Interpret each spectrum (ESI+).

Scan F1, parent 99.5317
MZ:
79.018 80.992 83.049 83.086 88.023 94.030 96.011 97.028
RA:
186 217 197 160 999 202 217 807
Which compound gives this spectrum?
Formula: undetermined. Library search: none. tR 0.7 min.

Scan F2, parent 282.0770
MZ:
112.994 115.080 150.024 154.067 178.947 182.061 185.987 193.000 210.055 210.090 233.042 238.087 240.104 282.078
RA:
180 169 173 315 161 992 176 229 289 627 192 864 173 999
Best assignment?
Likely formula C16H11NO4 ([M+H]+, ion C16H12NO4+). Some main peaks are unassigned, so the spectrum may be mixed. tR 0.9 min.

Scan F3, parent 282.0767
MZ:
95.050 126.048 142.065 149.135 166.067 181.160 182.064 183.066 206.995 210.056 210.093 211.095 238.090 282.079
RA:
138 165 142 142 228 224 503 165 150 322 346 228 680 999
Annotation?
Formula: undetermined. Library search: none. tR 2.0 min.

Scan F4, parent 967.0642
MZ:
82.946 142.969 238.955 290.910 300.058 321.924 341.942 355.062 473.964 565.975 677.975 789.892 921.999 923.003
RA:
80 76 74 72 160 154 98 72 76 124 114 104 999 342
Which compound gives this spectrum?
Formula: undetermined. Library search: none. tR 2.3 min.

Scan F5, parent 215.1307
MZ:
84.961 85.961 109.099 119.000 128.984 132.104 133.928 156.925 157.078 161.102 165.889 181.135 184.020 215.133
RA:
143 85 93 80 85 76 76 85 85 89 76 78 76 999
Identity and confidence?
Formula: undetermined. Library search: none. tR 2.4 min.

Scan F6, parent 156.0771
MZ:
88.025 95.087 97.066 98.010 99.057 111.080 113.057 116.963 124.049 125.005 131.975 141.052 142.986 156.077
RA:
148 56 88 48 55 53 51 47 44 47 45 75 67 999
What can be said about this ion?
Ion formula probably C6H10N3O2+. The call may need more than this one scan. tR 2.5 min.

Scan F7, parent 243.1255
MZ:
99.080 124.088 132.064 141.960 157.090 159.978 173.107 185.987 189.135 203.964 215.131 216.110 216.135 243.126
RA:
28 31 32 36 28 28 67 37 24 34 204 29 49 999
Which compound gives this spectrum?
Precursor loses CO to 215.131. Formula: undetermined. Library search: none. tR 2.5 min.

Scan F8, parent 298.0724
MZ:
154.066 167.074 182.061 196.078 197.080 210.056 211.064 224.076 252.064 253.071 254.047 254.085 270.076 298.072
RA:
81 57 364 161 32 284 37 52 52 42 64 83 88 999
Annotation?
Likely formula C16H11NO5 ([M+H]+, ion C16H12NO5+). Confidence 0.71. tR 2.6 min.
Peak assignments: 154.066 C11H8N+; 167.074 C12H9N+•; 182.061 C12H8NO+; 210.056 C13H8NO2+; 211.064 C13H9NO2+•; 254.047 C14H8NO4+; 270.076 C15H12NO4+; 298.072 precursor

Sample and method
Acquired on: maXis
Run details: run type: pooled QC
Title: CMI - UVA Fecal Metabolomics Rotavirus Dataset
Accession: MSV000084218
